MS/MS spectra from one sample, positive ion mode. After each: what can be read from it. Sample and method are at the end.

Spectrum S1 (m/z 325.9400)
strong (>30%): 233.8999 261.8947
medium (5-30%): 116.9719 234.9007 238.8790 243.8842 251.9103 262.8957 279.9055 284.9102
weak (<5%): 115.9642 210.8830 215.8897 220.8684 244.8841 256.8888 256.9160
Reads as inorganic or metal-containing ion. Confidence 0.80. RT 6.1 min.

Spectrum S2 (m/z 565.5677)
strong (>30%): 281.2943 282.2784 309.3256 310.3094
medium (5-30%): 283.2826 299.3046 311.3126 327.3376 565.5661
[M+H]+ of C36H72N2O2; probably N-[2-(hexadecanoylamino)ethyl]octadecanamide, CCCCCCCCCCCCCCCCCC(=O)NCCNC(=O)CCCCCCCCCCCCCCC or a near isomer. Likely class: Fatty Acyls. Confidence 0.73. RT 6.1 min.
Peak formulas, by exact mass: 281.2943: C18H37N2+ | 282.2784: C18H36NO+ | 299.3046: C18H39N2O+ | 309.3256: C20H41N2+ | 310.3094: C20H40NO+ | 327.3376: C20H43N2O+ | 565.5661: C36H73N2O2+ precursor
Candidates for C36H72N2O2 [M+H]+, with the chance of each: 73% N-[2-(hexadecanoylamino)ethyl]octadecanamide, CCCCCCCCCCCCCCCCCC(=O)NCCNC(=O)CCCCCCCCCCCCCCC | 27% something else

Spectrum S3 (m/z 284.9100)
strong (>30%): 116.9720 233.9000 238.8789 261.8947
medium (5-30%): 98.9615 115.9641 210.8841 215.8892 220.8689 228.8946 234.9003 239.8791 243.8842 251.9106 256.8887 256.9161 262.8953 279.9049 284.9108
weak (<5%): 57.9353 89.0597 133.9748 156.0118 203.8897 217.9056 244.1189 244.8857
Reads as inorganic or metal-containing ion. Confidence 0.80. RT 6.1 min.

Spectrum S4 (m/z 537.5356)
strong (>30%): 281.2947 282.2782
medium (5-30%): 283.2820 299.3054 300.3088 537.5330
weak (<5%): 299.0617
Tentatively N-[2-(hexadecanoylamino)ethyl]hexadecanamide, CCCCCCCCCCCCCCCC(=O)NCCNC(=O)CCCCCCCCCCCCCCC or a related isomer (C34H68N2O2, [M+H]+). Likely class: Fatty Acyls. Confidence 0.68. RT 6.1 min.
Peak formulas, by exact mass: 281.2947: C18H37N2+ | 282.2782: C18H36NO+ | 299.3054: C18H39N2O+ | 537.5330: C34H69N2O2+ precursor
Candidates for C34H68N2O2 [M+H]+, with the chance of each: 68% N-[2-(hexadecanoylamino)ethyl]hexadecanamide, CCCCCCCCCCCCCCCC(=O)NCCNC(=O)CCCCCCCCCCCCCCC | 32% something else

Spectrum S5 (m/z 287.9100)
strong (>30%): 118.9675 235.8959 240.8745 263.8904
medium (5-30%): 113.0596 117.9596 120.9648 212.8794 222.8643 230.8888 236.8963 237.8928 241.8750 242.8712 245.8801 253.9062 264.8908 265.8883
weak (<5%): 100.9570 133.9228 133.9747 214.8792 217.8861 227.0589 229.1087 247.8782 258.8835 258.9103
Reads as inorganic or metal-containing ion. Confidence 0.80. RT 6.1 min.

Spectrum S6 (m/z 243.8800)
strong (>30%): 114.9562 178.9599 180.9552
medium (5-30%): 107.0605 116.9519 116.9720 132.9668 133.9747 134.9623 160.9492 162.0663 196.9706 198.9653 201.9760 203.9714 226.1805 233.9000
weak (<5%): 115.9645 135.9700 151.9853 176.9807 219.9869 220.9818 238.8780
Reads as inorganic or metal-containing ion. Confidence 0.80. RT 6.2 min.

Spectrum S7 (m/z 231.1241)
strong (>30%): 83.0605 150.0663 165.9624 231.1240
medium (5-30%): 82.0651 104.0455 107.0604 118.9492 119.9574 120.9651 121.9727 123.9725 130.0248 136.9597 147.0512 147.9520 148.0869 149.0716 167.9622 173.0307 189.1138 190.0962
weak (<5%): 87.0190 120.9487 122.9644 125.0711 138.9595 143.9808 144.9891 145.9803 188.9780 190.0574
The ion is C12H15N4O+. A better scan would help confirm this. RT 6.2 min.

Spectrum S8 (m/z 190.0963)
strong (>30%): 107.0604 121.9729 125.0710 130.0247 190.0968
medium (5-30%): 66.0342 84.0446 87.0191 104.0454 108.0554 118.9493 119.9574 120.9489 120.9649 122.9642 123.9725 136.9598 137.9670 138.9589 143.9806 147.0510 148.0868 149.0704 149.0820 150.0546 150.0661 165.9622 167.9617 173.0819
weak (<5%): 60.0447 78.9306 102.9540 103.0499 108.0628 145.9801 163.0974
Ion C10H12N3O+, likely [M+H]+ of C10H11N3O; structure open. Much of the strong signal is not assigned to this ion. RT 6.2 min.

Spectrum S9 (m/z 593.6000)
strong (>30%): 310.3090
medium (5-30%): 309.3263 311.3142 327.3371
[M+H]+ of C38H76N2O2; probably CCCCCCCCCCCCCCCCCC(=O)NCCNC(=O)CCCCCCCCCCCCCCCCC or a near isomer. Likely class: Fatty Acyls. Confidence 0.75. RT 6.2 min.
Peak formulas, by exact mass: 309.3263: C20H41N2+ | 310.3090: C20H40NO+ | 327.3371: C20H43N2O+
Candidates for C38H76N2O2 [M+H]+, with the chance of each: 75% CCCCCCCCCCCCCCCCCC(=O)NCCNC(=O)CCCCCCCCCCCCCCCCC | 25% something else

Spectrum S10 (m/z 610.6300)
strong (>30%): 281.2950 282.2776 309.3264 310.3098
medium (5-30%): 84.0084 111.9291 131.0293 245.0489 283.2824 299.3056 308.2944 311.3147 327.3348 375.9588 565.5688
Ion formula probably C38H80N3O2+. This ion alone may not settle the call. Confidence 0.68. RT 6.2 min.
Peak formulas, by exact mass: 84.0084: C3H2NO2+ | 281.2950: C18H37N2+ | 282.2776: C18H36NO+ | 299.3056: C18H39N2O+ | 308.2944: C20H38NO+ | 309.3264: C20H41N2+ | 310.3098: C20H40NO+ | 327.3348: C20H43N2O+ | 565.5688: C36H73N2O2+ loss of C2H7N

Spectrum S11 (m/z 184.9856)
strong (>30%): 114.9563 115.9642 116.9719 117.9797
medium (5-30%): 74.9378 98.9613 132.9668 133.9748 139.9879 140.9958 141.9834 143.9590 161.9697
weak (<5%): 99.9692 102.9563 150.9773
Reads as inorganic or metal-containing ion. Confidence 0.80. RT 6.2 min.

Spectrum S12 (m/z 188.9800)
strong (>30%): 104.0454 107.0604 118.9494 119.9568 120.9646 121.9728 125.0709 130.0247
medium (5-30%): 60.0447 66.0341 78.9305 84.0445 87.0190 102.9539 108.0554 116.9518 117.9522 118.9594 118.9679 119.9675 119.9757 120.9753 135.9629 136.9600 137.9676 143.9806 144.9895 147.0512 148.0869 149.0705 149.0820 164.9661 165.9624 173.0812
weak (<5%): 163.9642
Reads as inorganic or metal-containing ion. A better scan would help confirm this. Confidence 0.78. RT 6.2 min.

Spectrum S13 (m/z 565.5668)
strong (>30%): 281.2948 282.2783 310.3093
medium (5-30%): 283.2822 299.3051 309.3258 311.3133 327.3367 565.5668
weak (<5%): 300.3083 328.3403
[M+H]+ of C36H72N2O2; probably N-[2-(hexadecanoylamino)ethyl]octadecanamide, CCCCCCCCCCCCCCCCCC(=O)NCCNC(=O)CCCCCCCCCCCCCCC or a near isomer. Likely class: Fatty Acyls. Confidence 0.73. RT 6.3 min.
Peak formulas, by exact mass: 281.2948: C18H37N2+ | 282.2783: C18H36NO+ | 299.3051: C18H39N2O+ | 309.3258: C20H41N2+ | 310.3093: C20H40NO+ | 327.3367: C20H43N2O+ | 565.5668: C36H73N2O2+ precursor
Candidates for C36H72N2O2 [M+H]+, with the chance of each: 73% N-[2-(hexadecanoylamino)ethyl]octadecanamide, CCCCCCCCCCCCCCCCCC(=O)NCCNC(=O)CCCCCCCCCCCCCCC | 27% something else

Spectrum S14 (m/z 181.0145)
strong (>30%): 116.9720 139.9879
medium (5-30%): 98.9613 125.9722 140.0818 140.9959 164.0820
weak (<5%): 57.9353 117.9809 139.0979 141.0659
Reads as inorganic or metal-containing ion. Confidence 0.80. RT 6.3 min.

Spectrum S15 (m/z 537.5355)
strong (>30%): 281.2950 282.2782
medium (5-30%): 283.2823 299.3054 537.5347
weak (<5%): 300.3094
Tentatively N-[2-(hexadecanoylamino)ethyl]hexadecanamide, CCCCCCCCCCCCCCCC(=O)NCCNC(=O)CCCCCCCCCCCCCCC or a related isomer (C34H68N2O2, [M+H]+). Likely class: Fatty Acyls. Confidence 0.68. RT 6.3 min.
Peak formulas, by exact mass: 281.2950: C18H37N2+ | 282.2782: C18H36NO+ | 299.3054: C18H39N2O+ | 537.5347: C34H69N2O2+ precursor
Candidates for C34H68N2O2 [M+H]+, with the chance of each: 68% N-[2-(hexadecanoylamino)ethyl]hexadecanamide, CCCCCCCCCCCCCCCC(=O)NCCNC(=O)CCCCCCCCCCCCCCC | 32% something else

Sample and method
Sample origin: Homo sapiens
Acquired on: Q Exactive
Sample: method: C18 reverse phase, positive ESI, Q Exactive; run type: standard; extract: ethanol-water (9:1)
Repository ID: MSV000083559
